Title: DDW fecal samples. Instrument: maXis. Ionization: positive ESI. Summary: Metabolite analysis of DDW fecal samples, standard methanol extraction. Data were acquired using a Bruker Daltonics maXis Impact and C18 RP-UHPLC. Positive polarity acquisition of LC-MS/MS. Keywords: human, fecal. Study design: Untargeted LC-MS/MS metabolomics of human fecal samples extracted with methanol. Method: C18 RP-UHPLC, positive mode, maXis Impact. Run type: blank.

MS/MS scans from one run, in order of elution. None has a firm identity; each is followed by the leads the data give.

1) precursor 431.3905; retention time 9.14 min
413.378 / 999 C29H49O+; 414.383 / 309; 395.368 / 249 C29H47+; 159.118 / 246 C12H15+; 213.163 / 129 C16H21+; 95.088 / 118; 123.079 / 111; 161.132 / 105 C12H17+; 135.118 / 99 C10H15+; 147.117 / 99 C11H15+; 133.101 / 97 C10H13+; 241.196 / 96; 173.133 / 92 C13H17+; 145.100 / 91; 177.129 / 80 C12H17O+; 109.102 / 75 C8H13+; 255.218 / 71; 123.117 / 69 C9H15+; 111.117 / 69 C8H15+; 175.151 / 68; 227.180 / 67 C17H23+; 163.113 / 64
Result: Ion C29H51O2+, likely [M+H]+ of C29H50O2; structure open. Class: Steroids and steroid derivatives. Estimated probability 0.86.
Chance of each structure for C29H50O2 [M+H]+: Stigmast-4-ene-3,6-diol, CCC(CCC(C)C1CCC2C3CC(O)C4=CC(O)CCC4(C)C3CCC12C)C(C)C 0.22; CCC(CCC(C)C1CCC2C3C=CC4(O)CC(O)CCC4(C)C3CCC12C)C(C)C 0.07; CCC(CCC(C)C1CCC2C3CC4OC45CC(O)CCC5(C)C3CCC12C)C(C)C 0.04; CC(C)CCCC(C)C1CCC2C3CC=C4C(C)(C)C(O)C(O)CC4(C)C3CCC12C 0.03; not listed 0.64

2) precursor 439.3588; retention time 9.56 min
439.359 / 999 precursor; 287.237 / 91 C20H31O+; 109.102 / 73 C8H13+; 149.097 / 65 C10H13O+; 233.154 / 52 C15H21O2+; 135.117 / 50 C10H15+; 137.133 / 46 C10H17+; 149.135 / 46; 301.217 / 44 C20H29O2+; 107.087 / 43; 233.193 / 42; 121.101 / 40 C9H13+; 133.102 / 38; 205.161 / 38; 147.117 / 38 C11H15+; 159.120 / 37; 123.116 / 37 C9H15+; 421.347 / 35 C30H45O+; 343.264 / 33 C23H35O2+; 215.180 / 26 C16H23+; 219.137 / 26 C14H19O2+; 187.147 / 25 C14H19+
Result: Ion C30H47O2+, likely [M+H]+ of C30H46O2; structure open. Estimated probability 0.84.
Chance of each structure for C30H46O2 [M+H]+: CC1CCC2(C)CCC3(C)C(=CC(=O)C4C5(C)CCC(=O)C(C)(C)C5CCC43C)C2C1C 0.05; Olean-12-ene-3,11-dione, CC1(C)CCC2(C)CCC3(C)C(=CC(=O)C4C5(C)CCC(=O)C(C)(C)C5CCC43C)C2C1 0.05; not listed 0.90

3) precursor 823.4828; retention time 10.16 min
823.482 / 999 precursor; 821.459 / 63; 767.422 / 57 C38H64NaO14+; 693.347 / 33 C34H54NaO13+; 768.431 / 31 C38H65NaO14+•; 694.339 / 13; 665.357 / 12; 721.419 / 9 C39H61O12+; 820.562 / 9
Result: Ion formula probably C42H72NaO14+. This scan alone may not settle the call. Estimated probability 0.88.

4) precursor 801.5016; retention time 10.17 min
355.030 / 999 C14H11O11+; 356.034 / 171; 309.024 / 167 C13H9O9+; 411.092 / 142 C18H19O11+; 337.021 / 97 C14H9O10+; 265.038 / 90; 357.035 / 71; 281.029 / 67 C12H9O8+; 237.039 / 59 C11H9O6+; 505.337 / 59 C26H49O9+; 373.046 / 58; 622.543 / 52; 447.296 / 49 C23H43O8+; 219.031 / 46; 563.373 / 39; 291.015 / 38; 619.528 / 36; 310.029 / 36; 429.111 / 36; 485.158 / 31; 679.457 / 31; 389.251 / 29
Result: Ion formula probably C42H73O14+. This ion alone may not settle the call. Estimated probability 0.82.

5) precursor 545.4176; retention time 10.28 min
261.146 / 999 C14H22NaO3+; 545.417 / 480 precursor; 262.148 / 245; 543.408 / 34; 145.102 / 29; 543.473 / 25
Result: Ion C32H58NaO5+, likely [M+Na]+ of C32H58O5; structure open. Estimated probability 0.88.
Chance of each structure for C32H58O5 [M+Na]+: CCCCCCCCCCCCCCCCCC(=O)OC1CCC(C)C23OC(C)C(CC(O)C12C)C3O (in silico) 0.04; CCCCCCCCCCCCCCCCCC(=O)OC1CCC(O)C2CC(=O)OC(C)CCCCC12 (in silico) 0.03; CCCCCCCCCCCCCCCCCOC1OC2OC3(C)CCC4C(C)CCC(C1C)C24OO3 (in silico) 0.03; not listed 0.90

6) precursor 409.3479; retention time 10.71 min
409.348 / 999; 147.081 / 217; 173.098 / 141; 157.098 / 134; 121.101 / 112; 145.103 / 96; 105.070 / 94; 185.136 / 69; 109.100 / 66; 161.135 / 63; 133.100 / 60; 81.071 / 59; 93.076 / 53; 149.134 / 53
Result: Ion formula probably C29H45O+. This ion alone may not settle the call.

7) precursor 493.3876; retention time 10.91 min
493.387 / 999 precursor; 381.262 / 579 C20H38NaO5+; 382.266 / 130; 269.140 / 88; 270.138 / 21; 95.088 / 17
Result: Ion C28H54NaO5+, likely [M+Na]+ of C28H54O5; structure open. Estimated probability 0.84.
Chance of each structure for C28H54O5 [M+Na]+: 2-ethylhexyl 6-[6-(2-ethylhexoxy)-6-oxohexoxy]hexanoate, CCCCC(CC)COC(=O)CCCCCOCCCCCC(=O)OCC(CC)CCCC 0.21; CCCCC(CC)COC(=O)CC(OCC(CC)CCCC)C(=O)OCC(CC)CCCC (in silico) 0.03; not listed 0.76

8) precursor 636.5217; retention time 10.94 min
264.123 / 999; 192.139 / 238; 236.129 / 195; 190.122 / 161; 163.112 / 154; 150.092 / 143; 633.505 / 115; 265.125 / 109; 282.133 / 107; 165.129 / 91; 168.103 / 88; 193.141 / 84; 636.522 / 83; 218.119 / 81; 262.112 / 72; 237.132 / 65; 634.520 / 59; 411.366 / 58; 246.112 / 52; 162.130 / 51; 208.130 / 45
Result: Low-mass fragments fit 165.129 C11H17O+, 163.112 C11H15O+, 150.092 C9H12NO+.

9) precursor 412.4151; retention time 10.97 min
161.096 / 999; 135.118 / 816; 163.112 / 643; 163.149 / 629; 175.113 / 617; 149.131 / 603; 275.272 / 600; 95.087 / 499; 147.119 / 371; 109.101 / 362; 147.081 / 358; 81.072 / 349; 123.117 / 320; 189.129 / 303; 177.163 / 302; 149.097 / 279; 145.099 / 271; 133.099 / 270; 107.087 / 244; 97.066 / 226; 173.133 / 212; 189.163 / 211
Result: Formula candidates: C26H54NO2+ (59% of fragment height). If right, neutral C26H53NO2, [M+H]+. If C26H54NO2+: assigned ions: 189.163 C14H21+, 177.163 C13H21+, 163.149 C12H19+, 135.118 C10H15+, 123.117 C9H15+, 109.101 C8H13+, 97.066 C6H9O+, 95.087 C7H11+.

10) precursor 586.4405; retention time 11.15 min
474.314 / 999 C28H45NO3P+; 530.378 / 519 C32H53NO3P+; 418.252 / 346 C24H37NO3P+; 475.319 / 304; 586.440 / 199 precursor; 531.382 / 155; 558.016 / 124; 362.188 / 118 C20H29NO3P+; 583.481 / 83; 476.320 / 71; 419.252 / 59; 584.480 / 38; 475.999 / 30; 282.164 / 26; 532.377 / 26; 559.012 / 25
Result: Ion C36H61NO3P+, likely [M+H]+ of C36H60NO3P; structure open. Class: Benzene and substituted derivatives. This scan alone may not settle the call. Estimated probability 0.77.
Chance of each structure for C36H60NO3P [M+H]+: CCCCN(CCCC)P(=O)(Oc1ccc(C(C)(C)C)cc1C(C)(C)C)Oc1ccc(C(C)(C)C)cc1C(C)(C)C (in silico) 0.09; CC(C)(C)c1cc(C(C)(C)C)c(OP(N)(=O)Oc2c(C(C)(C)C)cc(C(C)(C)C)cc2C(C)(C)C)c(C(C)(C)C)c1 (in silico) 0.03; not listed 0.88

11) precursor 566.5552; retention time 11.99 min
264.269 / 999 C18H34N+; 282.281 / 276 C18H36NO+; 265.273 / 195; 310.311 / 135 C20H40NO+; 283.282 / 99; 252.268 / 70 C17H34N+; 548.539 / 46 C36H70NO2+; 311.312 / 42; 299.311 / 40; 284.294 / 36; 309.328 / 27
Result: Tentatively the lipid Cer 36:1;O2 (C36H71NO3, [M+H]+). Estimated probability 0.58.
